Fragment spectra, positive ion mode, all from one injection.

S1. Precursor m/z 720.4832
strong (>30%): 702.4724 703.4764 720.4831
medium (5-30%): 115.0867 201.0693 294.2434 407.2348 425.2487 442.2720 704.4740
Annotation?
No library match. Formula: undetermined. Neutral losses: H2O to 702.4724. By mass alone: 115.0867 C5H11N2O+. Retention time: 3.2 min.

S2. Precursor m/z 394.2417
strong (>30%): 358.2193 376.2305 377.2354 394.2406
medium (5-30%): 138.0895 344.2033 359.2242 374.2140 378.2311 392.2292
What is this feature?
Best ion formula, uncertain: C22H36NO3S+. This scan alone may not settle the call. (p = 0.82). Retention time: 2.9 min.
Fragment ions: 394.2406 = C22H36NO3S+ (precursor) | 376.2305 = C22H34NO2S+ (loss of H2O) | 358.2193 = C22H32NOS+ (loss of 2 H2O) | 344.2033 = C21H30NOS+ (loss of CH6O2)

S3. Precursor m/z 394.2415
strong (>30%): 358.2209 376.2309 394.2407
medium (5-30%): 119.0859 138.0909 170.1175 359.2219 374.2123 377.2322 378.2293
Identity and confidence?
Best ion formula, uncertain: C22H36NO3S+. This scan alone may not settle the call. (p = 0.82). Retention time: 2.9 min.
Fragment ions: 394.2407 = C22H36NO3S+ (precursor) | 376.2309 = C22H34NO2S+ (loss of H2O) | 358.2209 = C22H32NOS+ (loss of 2 H2O) | 170.1175 = C9H16NO2+ | 138.0909 = C8H12NO+ | 119.0859 = C9H11+

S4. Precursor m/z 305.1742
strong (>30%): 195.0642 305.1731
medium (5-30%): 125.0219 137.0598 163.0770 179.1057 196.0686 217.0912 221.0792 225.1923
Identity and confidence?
Best ion formula, uncertain: C16H26NaO4+. This scan alone may not settle the call. Retention time: 3.5 min.

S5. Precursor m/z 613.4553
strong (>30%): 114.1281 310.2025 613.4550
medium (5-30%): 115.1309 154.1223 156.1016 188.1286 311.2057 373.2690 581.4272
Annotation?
[M+H]+ of C32H60N4O7; a weak lead is CCC(C)C(C(=O)NC(C(=O)N(C)C(C(C)CC)C(CC(=O)N1CCCC1C(OC)C(C)C(=O)O)OC)C(C)C)N(C)C or something close to it. Class: Peptidomimetics. (p = 0.52). Retention time: 2.9 min.
Structure candidates for C32H60N4O7 [M+H]+, most likely first: CCC(C)C(C(=O)NC(C(=O)N(C)C(C(C)CC)C(CC(=O)N1CCCC1C(OC)C(C)C(=O)O)OC)C(C)C)N(C)C (0.31) | other (0.69)
Fragment ions: 613.4550 = C32H61N4O7+ (precursor) | 581.4272 = C31H57N4O6+ (loss of CH4O) | 373.2690 = C19H37N2O5+ | 310.2025 = C17H28NO4+ | 188.1286 = C9H18NO3+ | 156.1016 = C8H14NO2+ | 154.1223 = C9H16NO+ | 114.1281 = C7H16N+

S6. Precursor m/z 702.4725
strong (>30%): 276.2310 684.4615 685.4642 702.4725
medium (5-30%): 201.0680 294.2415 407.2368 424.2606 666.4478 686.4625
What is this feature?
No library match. Formula: undetermined. Neutral losses: H2O to 684.4615, 2 H2O to 666.4478. Retention time: 3.2 min.

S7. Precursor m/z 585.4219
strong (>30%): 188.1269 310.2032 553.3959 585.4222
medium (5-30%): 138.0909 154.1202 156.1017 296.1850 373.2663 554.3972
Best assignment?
[M+H]+ of C30H56N4O7; a weak lead is CCC(C)C(C(CC(=O)N1CCCC1C(OC)C(C)C(=O)O)OC)N(C)C(=O)C(NC(=O)C(NC)C(C)C)C(C)C or something close to it. Class: Peptidomimetics. (p = 0.52). Retention time: 2.8 min.
Structure candidates for C30H56N4O7 [M+H]+, most likely first: CCC(C)C(C(CC(=O)N1CCCC1C(OC)C(C)C(=O)O)OC)N(C)C(=O)C(NC(=O)C(NC)C(C)C)C(C)C (0.41) | CCC(C)C(C(CC(=O)N1CCCC1C(OC)C(C)C(=O)O)OC)N(C)C(=O)C(NC(=O)C(C)(C)N(C)C)C(C)C (0.05) | other (0.54)
Fragment ions: 585.4222 = C30H57N4O7+ (precursor) | 553.3959 = C29H53N4O6+ (loss of CH4O) | 296.1850 = C16H26NO4+ | 156.1017 = C8H14NO2+ | 138.0909 = C8H12NO+

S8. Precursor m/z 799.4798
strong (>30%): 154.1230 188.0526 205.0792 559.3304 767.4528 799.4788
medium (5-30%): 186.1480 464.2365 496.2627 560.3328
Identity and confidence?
Ion C42H67N6O7S+, likely [M+H]+ of C42H66N6O7S; structure open. (p = 0.88). Retention time: 3.6 min.
Fragment ions: 799.4788 = C42H67N6O7S+ (precursor) | 767.4528 = C41H63N6O6S+ (loss of CH4O) | 496.2627 = C28H38N3O3S+ | 205.0792 = C11H13N2S+ | 188.0526 = C11H10NS+ | 186.1480 = C10H20NO2+ | 154.1230 = C9H16NO+

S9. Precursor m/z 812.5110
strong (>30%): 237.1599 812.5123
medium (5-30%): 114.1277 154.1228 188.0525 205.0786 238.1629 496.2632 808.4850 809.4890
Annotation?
Ion C43H70N7O6S+, likely [M+H]+ of C43H69N7O6S; structure open. Class: Peptidomimetics. (p = 0.85). Retention time: 3.1 min.
Structure candidates for C43H66N6O6S [M+NH4]+, most likely first: CCC(C)C(C(CC(=O)N1CCCC1C(OC)C(C)C(=O)NC(Cc1ccccc1)c1nccs1)OC)N(C)C(=O)C(NC(=O)C1C2CCC(C2)N1C)C(C)C (0.16) | other (0.84)
Fragment ions: 812.5123 = C43H70N7O6S+ (precursor) | 237.1599 = C13H21N2O2+ | 205.0786 = C11H13N2S+ | 154.1228 = C9H16NO+ | 114.1277 = C7H16N+

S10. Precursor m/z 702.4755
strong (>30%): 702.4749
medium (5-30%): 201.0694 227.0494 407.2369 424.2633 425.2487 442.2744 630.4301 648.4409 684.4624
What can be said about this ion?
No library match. Ranked ion formulas (unconfirmed): C36H68N3O8S+ 0.09. Neutral losses: H2O to 684.4624, 3 H2O to 648.4409. Retention time: 3.7 min.

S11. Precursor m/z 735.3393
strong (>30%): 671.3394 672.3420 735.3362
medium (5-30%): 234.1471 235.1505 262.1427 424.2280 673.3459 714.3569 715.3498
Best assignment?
Ion C37H52N4NaO8S+, likely [M+Na]+ of C37H52N4O8S; structure open. This ion alone may not settle the call. (p = 0.86). Retention time: 3.3 min.

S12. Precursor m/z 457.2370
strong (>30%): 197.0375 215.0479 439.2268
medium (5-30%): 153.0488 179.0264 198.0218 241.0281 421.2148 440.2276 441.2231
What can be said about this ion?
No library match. Ranked ion formulas (unconfirmed): C22H37N2O6S+ 0.40. Neutral losses: H2O to 439.2268, 2 H2O to 421.2148. Retention time: 3.4 min.

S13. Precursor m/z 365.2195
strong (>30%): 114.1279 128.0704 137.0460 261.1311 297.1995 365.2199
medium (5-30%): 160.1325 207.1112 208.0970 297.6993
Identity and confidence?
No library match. Formula: undetermined. By mass alone: 114.1279 C7H16N+. Retention time: 2.8 min.

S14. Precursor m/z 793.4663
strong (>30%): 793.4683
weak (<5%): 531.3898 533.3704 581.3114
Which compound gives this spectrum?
[M+Na]+ of C41H66N6O6S; a weak lead is CCC(C)C(C(CC(=O)N1CCCC1C(OC)C(C)C(=O)NC(Cc1ccccc1)c1nccs1)OC)N(C)C(=O)C(NC(=O)C(NC)C(C)C)C(C)C or something close to it. Class: Peptidomimetics. (p = 0.52). Retention time: 3.0 min.
Structure candidates for C41H66N6O6S [M+Na]+, most likely first: CCC(C)C(C(CC(=O)N1CCCC1C(OC)C(C)C(=O)NC(Cc1ccccc1)c1nccs1)OC)N(C)C(=O)C(NC(=O)C(NC)C(C)C)C(C)C (0.52) | CCC(C)C(C(CC(=O)N1CCCC1C(OC)C(C)C(=O)NC(Cc1ccccc1)c1nccs1)OC)N(C)C(=O)C(NC(=O)C(C)(C)CNC)C(C)C (0.15) | other (0.33)

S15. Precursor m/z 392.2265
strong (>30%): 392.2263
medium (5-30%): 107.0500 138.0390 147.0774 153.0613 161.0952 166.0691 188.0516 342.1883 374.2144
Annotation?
Best ion formula, uncertain: C22H34NO3S+. (p = 0.70). Retention time: 3.7 min.
Fragment ions: 392.2263 = C22H34NO3S+ (precursor) | 374.2144 = C22H32NO2S+ (loss of H2O) | 342.1883 = C21H28NOS+ (loss of CH6O2) | 188.0516 = C11H10NS+ | 166.0691 = C9H12NS+ | 161.0952 = C11H13O+ | 153.0613 = C8H11NS+• | 107.0500 = C7H7O+

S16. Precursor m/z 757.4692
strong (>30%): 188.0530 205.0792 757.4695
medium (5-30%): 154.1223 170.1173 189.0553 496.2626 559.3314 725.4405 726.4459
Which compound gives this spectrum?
[M+H]+ of C40H64N6O6S; a weak lead is CCC(C)C(C(CC(=O)N1CCCC1C(OC)C(C)C(=O)NC(Cc1ccccc1)c1nccs1)OC)N(C)C(=O)C(NC(=O)C(N)C(C)C)C(C)C or something close to it. (p = 0.51). Retention time: 3.0 min.
Structure candidates for C40H64N6O6S [M+H]+, most likely first: CCC(C)C(C(CC(=O)N1CCCC1C(OC)C(C)C(=O)NC(Cc1ccccc1)c1nccs1)OC)N(C)C(=O)C(NC(=O)C(C)(C)NC)C(C)C (0.18) | CCC(C)C(C(CC(=O)N1CCCC1C(OC)C(C)C(=O)NC(Cc1ccccc1)c1nccs1)OC)N(C)C(=O)C(NC(=O)C(C)(C)CN)C(C)C (0.07) | CCC(C)C(C(CC(=O)N1CCCC1C(OC)C(C)C(=O)NC(Cc1ccccc1)c1nccs1)OC)N(C)C(=O)C(NC(=O)C(N)C(C)C)C(C)C (0.04) | other (0.71)
Fragment ions: 757.4695 = C40H65N6O6S+ (precursor) | 725.4405 = C39H61N6O5S+ (loss of CH4O) | 559.3314 = C30H47N4O4S+ | 496.2626 = C28H38N3O3S+ | 205.0792 = C11H13N2S+ | 188.0530 = C11H10NS+ | 170.1173 = C9H16NO2+ | 154.1223 = C9H16NO+

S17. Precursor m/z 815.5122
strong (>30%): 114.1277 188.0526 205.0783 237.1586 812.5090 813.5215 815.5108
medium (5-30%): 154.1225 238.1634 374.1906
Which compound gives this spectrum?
Ion C43H71N6O7S+, likely [M+H]+ of C43H70N6O7S; structure open. (p = 0.77). Retention time: 3.2 min.
Fragment ions: 815.5108 = C43H71N6O7S+ (precursor) | 237.1586 = C13H21N2O2+ | 205.0783 = C11H13N2S+ | 188.0526 = C11H10NS+ | 154.1225 = C9H16NO+ | 114.1277 = C7H16N+

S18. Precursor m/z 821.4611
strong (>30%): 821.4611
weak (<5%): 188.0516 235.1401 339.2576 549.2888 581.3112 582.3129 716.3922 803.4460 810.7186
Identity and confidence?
Ion C42H66N6NaO7S+, likely [M+Na]+ of C42H66N6O7S; structure open. This ion alone may not settle the call. (p = 0.82). Retention time: 3.6 min.
Fragment ions: 821.4611 = C42H66N6NaO7S+ (precursor) | 803.4460 = C42H64N6NaO6S+ (loss of H2O)

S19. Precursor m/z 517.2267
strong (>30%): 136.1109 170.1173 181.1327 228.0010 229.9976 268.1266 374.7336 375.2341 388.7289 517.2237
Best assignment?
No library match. Formula: undetermined. Retention time: 3.4 min.

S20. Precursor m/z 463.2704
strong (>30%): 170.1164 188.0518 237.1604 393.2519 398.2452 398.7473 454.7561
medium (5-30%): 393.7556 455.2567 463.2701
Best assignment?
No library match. Formula: undetermined. Retention time: 3.3 min.

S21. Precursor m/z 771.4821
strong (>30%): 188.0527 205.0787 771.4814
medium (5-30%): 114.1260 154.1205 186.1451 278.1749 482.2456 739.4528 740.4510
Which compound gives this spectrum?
Ion C41H67N6O6S+, likely [M+H]+ of C41H66N6O6S; structure open. Class: Peptidomimetics. This scan alone may not settle the call. (p = 0.83). Retention time: 2.9 min.
Structure candidates for C41H66N6O6S [M+H]+, most likely first: CCC(C)C(C(CC(=O)N1CCCC1C(CC(=O)NC(Cc1ccccc1)c1nccs1)OC)OC)N(C)C(=O)C(NC(=O)C(C(C)C)N(C)C)C(C)C (0.28) | other (0.72)
Fragment ions: 771.4814 = C41H67N6O6S+ (precursor) | 739.4528 = C40H63N6O5S+ (loss of CH4O) | 278.1749 = C16H24NO3+ | 205.0787 = C11H13N2S+ | 188.0527 = C11H10NS+

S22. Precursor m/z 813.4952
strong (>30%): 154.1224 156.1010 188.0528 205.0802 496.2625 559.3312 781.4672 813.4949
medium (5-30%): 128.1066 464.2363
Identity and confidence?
[M+H]+ of C43H68N6O7S; a weak lead is CCC(C)C(C(CC(=O)N1CCCC1C(OC)C(C)C(=O)NC(Cc1ccccc1)c1nccs1)OC)N(C)C(=O)C(NC(=O)C(C(C)C)N(C)C(C)=O)C(C)C or something close to it. Class: Peptidomimetics. (p = 0.50). Retention time: 3.9 min.
Structure candidates for C43H68N6O7S [M+H]+, most likely first: CCC(C)C(C(CC(=O)N1CCCC1C(OC)C(C)C(=O)NC(Cc1ccccc1)c1nccs1)OC)N(C)C(=O)C(NC(=O)C(C(C)C)N(C)C(C)=O)C(C)C (0.10) | other (0.90)
Fragment ions: 813.4949 = C43H69N6O7S+ (precursor) | 781.4672 = C42H65N6O6S+ (loss of CH4O) | 496.2625 = C28H38N3O3S+ | 205.0802 = C11H13N2S+ | 188.0528 = C11H10NS+ | 156.1010 = C8H14NO2+ | 154.1224 = C9H16NO+ | 128.1066 = C7H14NO+

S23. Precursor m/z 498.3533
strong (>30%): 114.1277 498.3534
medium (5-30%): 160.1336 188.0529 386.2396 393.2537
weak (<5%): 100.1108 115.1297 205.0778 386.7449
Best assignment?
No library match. Formula: undetermined. By mass alone: 160.1336 C8H18NO2+, 114.1277 C7H16N+. Retention time: 3.0 min.

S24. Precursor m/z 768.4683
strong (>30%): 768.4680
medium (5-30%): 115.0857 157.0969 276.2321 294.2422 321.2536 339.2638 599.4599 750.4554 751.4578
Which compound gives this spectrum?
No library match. Formula: undetermined. Neutral losses: H2O to 750.4554. By mass alone: 115.0857 C5H11N2O+. Retention time: 3.3 min.

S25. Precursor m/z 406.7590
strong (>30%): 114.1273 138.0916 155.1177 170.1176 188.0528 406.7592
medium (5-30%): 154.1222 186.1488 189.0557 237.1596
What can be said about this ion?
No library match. Formula: undetermined. By mass alone: 138.0916 C8H12NO+, 114.1273 C7H16N+. Retention time: 3.1 min.

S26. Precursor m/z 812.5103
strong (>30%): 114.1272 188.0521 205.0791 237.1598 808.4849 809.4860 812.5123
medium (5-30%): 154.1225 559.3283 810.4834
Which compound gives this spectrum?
Ion C43H70N7O6S+, likely [M+H]+ of C43H69N7O6S; structure open. Class: Peptidomimetics. (p = 0.85). Retention time: 3.2 min.
Structure candidates for C43H66N6O6S [M+NH4]+, most likely first: CCC(C)C(C(CC(=O)N1CCCC1C(OC)C(C)C(=O)NC(Cc1ccccc1)c1nccs1)OC)N(C)C(=O)C(NC(=O)C1C2CCC(C2)N1C)C(C)C (0.16) | other (0.84)
Fragment ions: 812.5123 = C43H70N7O6S+ (precursor) | 237.1598 = C13H21N2O2+ | 205.0791 = C11H13N2S+ | 154.1225 = C9H16NO+ | 114.1272 = C7H16N+

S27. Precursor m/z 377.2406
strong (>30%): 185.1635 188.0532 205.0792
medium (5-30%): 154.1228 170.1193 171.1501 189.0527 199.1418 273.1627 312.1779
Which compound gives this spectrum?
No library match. Formula: undetermined. By mass alone: 171.1501 C9H19N2O+. Retention time: 3.1 min.

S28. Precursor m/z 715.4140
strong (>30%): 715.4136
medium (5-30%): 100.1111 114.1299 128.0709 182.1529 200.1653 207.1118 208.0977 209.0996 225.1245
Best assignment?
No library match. Formula: undetermined. By mass alone: 128.0709 C6H10NO2+, 100.1111 C6H14N+. Retention time: 2.9 min.

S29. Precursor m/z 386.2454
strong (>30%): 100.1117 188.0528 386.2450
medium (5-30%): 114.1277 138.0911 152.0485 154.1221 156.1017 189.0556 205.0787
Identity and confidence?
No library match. Formula: undetermined. By mass alone: 114.1277 C7H16N+, 100.1117 C6H14N+. Retention time: 2.9 min.

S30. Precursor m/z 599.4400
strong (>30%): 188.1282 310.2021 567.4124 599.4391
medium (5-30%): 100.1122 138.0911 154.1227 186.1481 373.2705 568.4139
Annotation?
[M+H]+ of C31H58N4O7; probably CCC(C)C(C(CC(=O)N1CCCC1C(OC)C(C)C(=O)O)OC)N(C)C(=O)C(NC(=O)C(C(C)C)N(C)C)C(C)C or a near isomer. Class: Peptidomimetics. (p = 0.71). Retention time: 2.9 min.
Structure candidates for C31H58N4O7 [M+H]+, most likely first: CCC(C)C(C(CC(=O)N1CCCC1C(OC)C(C)C(=O)O)OC)N(C)C(=O)C(NC(=O)C(C(C)C)N(C)C)C(C)C (0.71) | CCC(C)C(C(CC(=O)N1CCCC1C(C)(COC)C(=O)O)OC)N(C)C(=O)C(NC(=O)C(C(C)C)N(C)C)C(C)C (0.07) | other (0.22)
Fragment ions: 599.4391 = C31H59N4O7+ (precursor) | 567.4124 = C30H55N4O6+ (loss of CH4O) | 373.2705 = C19H37N2O5+ | 310.2021 = C17H28NO4+ | 188.1282 = C9H18NO3+ | 186.1481 = C10H20NO2+ | 154.1227 = C9H16NO+ | 138.0911 = C8H12NO+ | 100.1122 = C6H14N+

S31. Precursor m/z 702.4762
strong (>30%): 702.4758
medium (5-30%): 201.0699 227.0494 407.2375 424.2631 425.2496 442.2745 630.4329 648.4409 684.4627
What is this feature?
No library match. Formula: undetermined. Neutral losses: H2O to 684.4627, 3 H2O to 648.4409. Retention time: 3.7 min.

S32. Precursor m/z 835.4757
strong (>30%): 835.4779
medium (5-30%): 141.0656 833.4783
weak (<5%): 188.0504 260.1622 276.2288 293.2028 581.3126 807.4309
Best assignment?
Ion C43H68N6NaO7S+, likely [M+Na]+ of C43H68N6O7S; structure open. Class: Peptidomimetics. This ion alone may not settle the call. (p = 0.90). Retention time: 3.6 min.
Fragment ions: 835.4779 = C43H68N6NaO7S+ (precursor) | 260.1622 = C14H23NNaO2+ | 141.0656 = C6H9N2O2+

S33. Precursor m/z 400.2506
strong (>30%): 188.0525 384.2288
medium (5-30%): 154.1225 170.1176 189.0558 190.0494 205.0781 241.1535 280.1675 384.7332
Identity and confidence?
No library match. Formula: undetermined. Retention time: 3.6 min.

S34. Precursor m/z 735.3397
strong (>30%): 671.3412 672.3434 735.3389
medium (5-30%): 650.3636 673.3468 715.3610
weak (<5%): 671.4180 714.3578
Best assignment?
Ion C37H52N4NaO8S+, likely [M+Na]+ of C37H52N4O8S; structure open. This ion alone may not settle the call. (p = 0.87). Retention time: 3.3 min.

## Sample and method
Species: Cyanobacteria
Acquired on: maXis
Title: Cyanobacteria Plate 32 33 34
Keywords: cyanobacterial extracts
